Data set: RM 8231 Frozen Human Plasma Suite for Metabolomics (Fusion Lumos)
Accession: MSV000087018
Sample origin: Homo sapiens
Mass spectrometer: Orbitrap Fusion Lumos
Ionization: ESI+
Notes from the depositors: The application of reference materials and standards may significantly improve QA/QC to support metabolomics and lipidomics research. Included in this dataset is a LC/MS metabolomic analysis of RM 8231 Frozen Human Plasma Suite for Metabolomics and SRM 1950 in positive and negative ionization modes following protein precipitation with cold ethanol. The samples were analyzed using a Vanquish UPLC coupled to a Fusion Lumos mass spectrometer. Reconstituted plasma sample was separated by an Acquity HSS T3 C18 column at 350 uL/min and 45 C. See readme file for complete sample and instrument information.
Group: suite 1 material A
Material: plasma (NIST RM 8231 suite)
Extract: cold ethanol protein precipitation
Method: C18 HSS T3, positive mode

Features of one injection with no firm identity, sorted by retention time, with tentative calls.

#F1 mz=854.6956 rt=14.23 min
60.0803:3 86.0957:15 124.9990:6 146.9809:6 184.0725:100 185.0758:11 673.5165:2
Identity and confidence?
C50H97NO7P+; most likely C50H96NO7P as [M+H]+. No structure assigned. Likely class: Glycerophospholipids. Confidence 0.86.
Assigned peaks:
86.0957 C5H12N+
124.9990 C2H6O4P+
184.0725 C5H15NO4P+

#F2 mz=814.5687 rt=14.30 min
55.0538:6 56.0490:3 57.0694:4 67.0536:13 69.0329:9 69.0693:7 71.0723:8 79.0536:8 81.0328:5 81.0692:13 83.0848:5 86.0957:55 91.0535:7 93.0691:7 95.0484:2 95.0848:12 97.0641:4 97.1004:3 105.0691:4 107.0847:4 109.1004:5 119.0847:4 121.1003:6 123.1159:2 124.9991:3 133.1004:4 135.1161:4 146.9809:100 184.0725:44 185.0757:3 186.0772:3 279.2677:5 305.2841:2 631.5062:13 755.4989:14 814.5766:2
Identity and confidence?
Probably PC O-38:6, C46H82NO7P, as [M+Na]+. This ion alone may not settle the call. Confidence 0.83.
Assigned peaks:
55.0538 C4H7+
57.0694 C4H9+
67.0536 C5H7+
69.0329 C4H5O+
69.0693 C5H9+
79.0536 C6H7+
81.0328 C5H5O+
81.0692 C6H9+
83.0848 C6H11+
86.0957 C5H12N+
91.0535 C7H7+
93.0691 C7H9+
95.0848 C7H11+
97.0641 C6H9O+
105.0691 C8H9+
107.0847 C8H11+
109.1004 C8H13+
119.0847 C9H11+
121.1003 C9H13+
146.9809 C2H5NaO4P+

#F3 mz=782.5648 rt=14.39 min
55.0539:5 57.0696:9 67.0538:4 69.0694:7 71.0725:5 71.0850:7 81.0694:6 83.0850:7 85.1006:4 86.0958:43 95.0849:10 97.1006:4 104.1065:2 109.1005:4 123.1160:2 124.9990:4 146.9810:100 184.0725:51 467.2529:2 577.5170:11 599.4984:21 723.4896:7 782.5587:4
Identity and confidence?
C42H82NNaO8P+; most likely C42H82NO8P as [M+Na]+. No structure assigned. Likely class: Glycerophospholipids. Confidence 0.73.
Assigned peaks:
55.0539 C4H7+
57.0696 C4H9+
67.0538 C5H7+
69.0694 C5H9+
71.0850 C5H11+
81.0694 C6H9+
83.0850 C6H11+
85.1006 C6H13+
86.0958 C5H12N+
95.0849 C7H11+
97.1006 C7H13+
109.1005 C8H13+
146.9810 C2H5NaO4P+
723.4896 C39H73NaO8P+ (loss of C3H9N)
782.5587 C42H82NNaO8P+ (precursor)

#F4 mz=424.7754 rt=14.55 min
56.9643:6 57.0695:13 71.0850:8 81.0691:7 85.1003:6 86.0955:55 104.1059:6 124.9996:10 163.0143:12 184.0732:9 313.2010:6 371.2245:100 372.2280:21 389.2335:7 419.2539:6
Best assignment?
Low-mass fragments fit 104.1059 C5H14NO+, 86.0955 C5H12N+, 85.1003 C6H13+, 81.0691 C6H9+, 71.0850 C5H11+, 57.0695 C4H9+.

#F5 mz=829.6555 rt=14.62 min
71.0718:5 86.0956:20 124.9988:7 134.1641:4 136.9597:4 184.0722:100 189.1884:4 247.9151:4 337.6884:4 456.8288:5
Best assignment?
Tentatively the lipid SM 45:6;O2 (C50H91N2O6P, [M+H-H2O]+). Confidence 0.60.
Assigned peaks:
86.0956 C5H12N+
124.9988 C2H6O4P+
184.0722 C5H15NO4P+

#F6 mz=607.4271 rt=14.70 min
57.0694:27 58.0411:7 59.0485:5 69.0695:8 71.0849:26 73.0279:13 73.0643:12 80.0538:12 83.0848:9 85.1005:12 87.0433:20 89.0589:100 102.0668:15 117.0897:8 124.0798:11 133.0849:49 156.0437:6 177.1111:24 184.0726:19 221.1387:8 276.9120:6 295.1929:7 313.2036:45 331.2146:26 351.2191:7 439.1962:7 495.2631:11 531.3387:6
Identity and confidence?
Low-mass fragments fit 133.0849 C6H13O3+, 117.0897 C6H13O2+, 89.0589 C4H9O2+, 87.0433 C4H7O2+, 85.1005 C6H13+, 83.0848 C6H11+, 73.0643 C4H9O+, 73.0279 C3H5O2+, 71.0849 C5H11+, 69.0695 C5H9+, 59.0485 C3H7O+, 57.0694 C4H9+. Possible markers: 133.0849 (polyethylene glycol unit), 89.0589 (polyethylene glycol unit).

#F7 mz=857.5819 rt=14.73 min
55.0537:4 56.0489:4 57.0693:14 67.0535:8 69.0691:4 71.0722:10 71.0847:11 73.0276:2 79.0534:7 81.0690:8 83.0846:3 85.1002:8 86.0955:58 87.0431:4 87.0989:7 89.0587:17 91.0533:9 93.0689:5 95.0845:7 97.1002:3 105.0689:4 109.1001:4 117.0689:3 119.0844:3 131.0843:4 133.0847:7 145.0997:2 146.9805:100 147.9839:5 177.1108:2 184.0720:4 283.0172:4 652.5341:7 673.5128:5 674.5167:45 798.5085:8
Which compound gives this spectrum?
Probably PC 40:6, C48H84NO8P, as [M+Na]+. The selected precursor is its M+1 isotope peak. Confidence 0.85.

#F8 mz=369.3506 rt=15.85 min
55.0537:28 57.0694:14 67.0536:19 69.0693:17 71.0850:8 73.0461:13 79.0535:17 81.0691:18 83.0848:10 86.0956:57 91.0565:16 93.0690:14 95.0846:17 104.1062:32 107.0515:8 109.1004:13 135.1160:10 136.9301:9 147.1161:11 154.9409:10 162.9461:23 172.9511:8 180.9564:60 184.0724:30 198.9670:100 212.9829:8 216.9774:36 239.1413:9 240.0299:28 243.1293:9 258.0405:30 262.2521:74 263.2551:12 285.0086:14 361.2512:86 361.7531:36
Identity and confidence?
Low-mass fragments fit 147.1161 C11H15+, 135.1160 C10H15+, 109.1004 C8H13+, 104.1062 C5H14NO+, 95.0846 C7H11+, 93.0690 C7H9+, 86.0956 C5H12N+, 83.0848 C6H11+, 81.0691 C6H9+, 79.0535 C6H7+, 71.0850 C5H11+, 69.0693 C5H9+, 67.0536 C5H7+, 57.0694 C4H9+, 55.0537 C4H7+. Possible markers: 104.1062 (choline).

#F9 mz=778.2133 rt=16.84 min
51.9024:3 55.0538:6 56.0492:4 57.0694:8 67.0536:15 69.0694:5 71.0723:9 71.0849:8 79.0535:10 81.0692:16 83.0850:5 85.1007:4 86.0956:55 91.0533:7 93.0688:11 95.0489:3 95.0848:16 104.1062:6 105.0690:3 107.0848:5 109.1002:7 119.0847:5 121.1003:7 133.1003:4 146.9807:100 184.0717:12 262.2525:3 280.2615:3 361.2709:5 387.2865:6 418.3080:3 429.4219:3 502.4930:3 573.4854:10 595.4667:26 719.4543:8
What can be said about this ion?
Low-mass fragments fit 121.1003 C9H13+, 109.1002 C8H13+, 104.1062 C5H14NO+, 95.0848 C7H11+, 93.0688 C7H9+, 91.0533 C7H7+, 86.0956 C5H12N+, 83.0850 C6H11+, 81.0692 C6H9+, 79.0535 C6H7+, 71.0849 C5H11+, 67.0536 C5H7+, 57.0694 C4H9+, 55.0538 C4H7+.

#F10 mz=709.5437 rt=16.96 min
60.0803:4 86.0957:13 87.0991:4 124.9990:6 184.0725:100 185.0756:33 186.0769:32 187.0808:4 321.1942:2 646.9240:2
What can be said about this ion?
Low-mass fragments fit 86.0957 C5H12N+. Tentative formulas, best first: C37H78N2O8P+ (score 0.10, explains 73%).

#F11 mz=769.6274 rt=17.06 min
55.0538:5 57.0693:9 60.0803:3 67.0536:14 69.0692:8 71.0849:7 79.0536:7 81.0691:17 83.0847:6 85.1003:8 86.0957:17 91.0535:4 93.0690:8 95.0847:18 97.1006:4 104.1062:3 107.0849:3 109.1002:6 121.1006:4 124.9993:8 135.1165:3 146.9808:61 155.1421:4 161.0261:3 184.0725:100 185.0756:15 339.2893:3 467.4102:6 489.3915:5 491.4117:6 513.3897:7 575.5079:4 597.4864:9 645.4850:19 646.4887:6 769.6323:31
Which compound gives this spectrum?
Low-mass fragments fit 109.1002 C8H13+, 95.0847 C7H11+, 93.0690 C7H9+, 86.0957 C5H12N+, 85.1003 C6H13+, 83.0847 C6H11+, 81.0691 C6H9+, 79.0536 C6H7+, 71.0849 C5H11+, 69.0692 C5H9+, 67.0536 C5H7+, 57.0693 C4H9+, 55.0538 C4H7+.

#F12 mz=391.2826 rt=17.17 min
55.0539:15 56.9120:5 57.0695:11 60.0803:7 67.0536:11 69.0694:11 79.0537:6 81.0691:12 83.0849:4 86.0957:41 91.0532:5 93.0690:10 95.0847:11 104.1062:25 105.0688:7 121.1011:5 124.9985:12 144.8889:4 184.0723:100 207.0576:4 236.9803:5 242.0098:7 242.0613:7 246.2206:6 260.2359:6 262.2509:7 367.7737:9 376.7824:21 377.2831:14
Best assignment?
Low-mass fragments fit 105.0688 C8H9+, 104.1062 C5H14NO+, 95.0847 C7H11+, 93.0690 C7H9+, 91.0532 C7H7+, 86.0957 C5H12N+, 81.0691 C6H9+, 79.0537 C6H7+, 69.0694 C5H9+, 67.0536 C5H7+, 60.0803 C3H10N+, 57.0695 C4H9+, 55.0539 C4H7+. Possible markers: 104.1062 (choline).

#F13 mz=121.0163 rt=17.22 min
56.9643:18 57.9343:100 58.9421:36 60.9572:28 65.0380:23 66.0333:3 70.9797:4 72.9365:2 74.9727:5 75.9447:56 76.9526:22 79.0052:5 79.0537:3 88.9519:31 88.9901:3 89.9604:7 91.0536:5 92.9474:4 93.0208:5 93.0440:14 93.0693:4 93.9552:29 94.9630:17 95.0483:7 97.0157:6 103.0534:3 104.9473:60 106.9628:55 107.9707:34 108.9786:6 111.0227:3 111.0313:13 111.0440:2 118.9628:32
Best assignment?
Reads as inorganic or metal-containing ion. Confidence 0.80.

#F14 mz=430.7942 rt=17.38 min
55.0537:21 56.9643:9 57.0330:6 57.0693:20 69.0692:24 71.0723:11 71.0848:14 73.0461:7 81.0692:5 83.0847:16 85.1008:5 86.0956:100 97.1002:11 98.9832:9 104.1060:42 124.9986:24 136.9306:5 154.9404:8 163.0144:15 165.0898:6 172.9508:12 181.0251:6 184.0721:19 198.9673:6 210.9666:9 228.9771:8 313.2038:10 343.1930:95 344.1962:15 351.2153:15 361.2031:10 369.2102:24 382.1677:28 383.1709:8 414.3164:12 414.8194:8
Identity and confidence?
Low-mass fragments fit 104.1060 C5H14NO+, 97.1002 C7H13+, 86.0956 C5H12N+, 85.1008 C6H13+, 83.0847 C6H11+, 71.0848 C5H11+, 69.0692 C5H9+, 57.0693 C4H9+, 57.0330 C3H5O+, 55.0537 C4H7+. Possible markers: 104.1060 (choline).

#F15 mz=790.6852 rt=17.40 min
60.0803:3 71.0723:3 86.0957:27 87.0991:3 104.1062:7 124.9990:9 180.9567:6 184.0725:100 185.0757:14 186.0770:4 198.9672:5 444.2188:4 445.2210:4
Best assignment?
Lipid SM 40:0;O2 (C45H93N2O6P, [M+H]+); chains and positions are not fixed. The selected precursor is its M+1 isotope peak. Confidence 0.90.

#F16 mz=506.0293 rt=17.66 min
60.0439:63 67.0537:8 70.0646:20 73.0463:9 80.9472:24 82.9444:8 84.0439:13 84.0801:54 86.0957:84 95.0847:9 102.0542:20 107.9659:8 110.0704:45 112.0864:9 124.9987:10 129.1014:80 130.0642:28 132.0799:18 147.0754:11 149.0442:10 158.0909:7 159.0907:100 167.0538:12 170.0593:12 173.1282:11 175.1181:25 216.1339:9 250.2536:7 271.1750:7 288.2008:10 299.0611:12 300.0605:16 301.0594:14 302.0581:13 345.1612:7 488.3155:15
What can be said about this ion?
Low-mass fragments fit 159.0907 C10H11N2+, 158.0909 C6H12N3O2+, 149.0442 C6H5N4O+, 147.0754 C5H11N2O3+, 132.0799 C9H10N+, 130.0642 C9H8N+, 129.1014 C6H13N2O+, 112.0864 C5H10N3+, 110.0704 C5H8N3+, 102.0542 C4H8NO2+, 95.0847 C7H11+, 86.0957 C5H12N+, 84.0801 C5H10N+, 84.0439 C4H6NO+, 70.0646 C4H8N+, 67.0537 C5H7+, 60.0439 C2H6NO+. Possible markers: 159.0907 (tryptophan immonium), 130.0642 (indole methylene), 110.0704 (histidine immonium). Tentative formulas, best first: C11H18N5O14P2+ (score 0.32, explains 88%).
